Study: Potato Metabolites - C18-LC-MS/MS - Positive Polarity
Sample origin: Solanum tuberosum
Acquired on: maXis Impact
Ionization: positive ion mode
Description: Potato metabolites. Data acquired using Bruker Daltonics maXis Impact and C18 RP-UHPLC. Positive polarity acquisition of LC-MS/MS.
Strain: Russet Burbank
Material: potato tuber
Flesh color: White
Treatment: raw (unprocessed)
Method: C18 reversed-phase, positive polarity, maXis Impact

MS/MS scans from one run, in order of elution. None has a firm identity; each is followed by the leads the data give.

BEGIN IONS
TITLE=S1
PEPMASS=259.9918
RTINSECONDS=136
94.041 19 C6H6O+•
118.043 16
134.059 18
135.067 100 C8H9NO+•
136.072 13
196.959 16 C8H6BrO+ (CH5NO2 lost)
200.955 29 C7H6BrO2+ (C2H5NO lost)
202.951 36
213.985 32 C8H9BrNO+ (CH2O2 lost)
215.982 35
END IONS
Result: [M+H]+ of C9H10BrNO3; best candidate, uncertain: 3-Bromo-tyrosine, NC(Cc1ccc(O)c(Br)c1)C(=O)O. Likely class: Carboxylic acids and derivatives. Estimated probability 0.70.
Ranked candidates for C9H10BrNO3 [M+H]+: 3-Bromo-tyrosine, NC(Cc1ccc(O)c(Br)c1)C(=O)O 70%; something else 30%

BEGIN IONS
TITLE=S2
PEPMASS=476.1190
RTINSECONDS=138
122.033 8
135.043 11
139.036 16
145.028 15 C9H5O2+
163.039 100 C9H7O3+
164.045 18
166.056 11
201.126 10
313.010 8
313.087 8 C21H13O3+
END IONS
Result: Best ion formula, uncertain: C22H22NO11+. Estimated probability 0.74.

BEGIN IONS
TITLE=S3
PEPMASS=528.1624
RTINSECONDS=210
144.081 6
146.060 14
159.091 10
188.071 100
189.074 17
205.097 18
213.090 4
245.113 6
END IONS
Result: By mass alone: 159.091 C10H11N2+, 144.081 C10H10N+. No formula scored well. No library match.

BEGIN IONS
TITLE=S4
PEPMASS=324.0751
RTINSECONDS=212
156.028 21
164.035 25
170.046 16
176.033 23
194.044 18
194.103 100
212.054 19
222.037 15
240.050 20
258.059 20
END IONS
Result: Tentative formulas, best first: C11H18NO8S+, score 0.24. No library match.

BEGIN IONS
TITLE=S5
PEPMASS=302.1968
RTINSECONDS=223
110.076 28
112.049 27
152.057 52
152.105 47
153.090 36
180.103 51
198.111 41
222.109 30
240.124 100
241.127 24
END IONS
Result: No formula scored well. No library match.

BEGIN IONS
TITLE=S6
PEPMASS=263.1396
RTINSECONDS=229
91.057 8
116.068 10
117.033 46 C8H5O+
132.081 10 C9H10N+
135.045 8 C8H7O2+
145.028 100 C9H5O2+
149.059 20 C9H9O2+
157.074 8
177.055 82 C10H9O3+ (C4H10N2 lost)
187.059 8
END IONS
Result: Ion C14H19N2O3+, likely [M+H]+ of C14H18N2O3; structure open. Estimated probability 0.80.

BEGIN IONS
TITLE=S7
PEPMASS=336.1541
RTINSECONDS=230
88.035 8
116.071 22 C5H10NO2+
119.046 16
129.101 10
136.075 100 C8H10NO+
152.068 7
192.068 7
193.096 17
201.120 8
272.048 7
END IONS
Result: Ion C16H22N3O5+, likely [M+H]+ of C16H21N3O5; structure open. A better scan would help confirm this. Estimated probability 0.78.
Ranked candidates for C16H21N3O5 [M+H]+: Gly-Tyr-Pro, NCC(=O)NC(Cc1ccc(O)cc1)C(=O)N1CCCC1C(=O)O 15%; Tyr-Gly-Pro, NC(Cc1ccc(O)cc1)C(=O)NCC(=O)N1CCCC1C(=O)O 7%; something else 78%

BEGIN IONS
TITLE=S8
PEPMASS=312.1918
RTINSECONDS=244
110.072 55 C5H8N3+
112.086 18
148.086 20
221.164 57 C13H21N2O+ (C2H5NO3 lost)
230.163 22
248.175 86 C14H22N3O+ (CH2O2 + H2O lost)
251.175 18 C14H23N2O2+ (CH3NO2 lost)
266.186 100 C14H24N3O2+ (CH2O2 lost)
267.186 19
312.193 53 precursor
END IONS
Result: Ion C15H26N3O4+, likely [M+H]+ of C15H25N3O4; structure open. Estimated probability 0.86.
Ranked candidates for C15H25N3O4 [M+H]+: CCCCCC1OC(O)CC1n1cnc(CC(N)C(=O)O)c1 34%; something else 66%
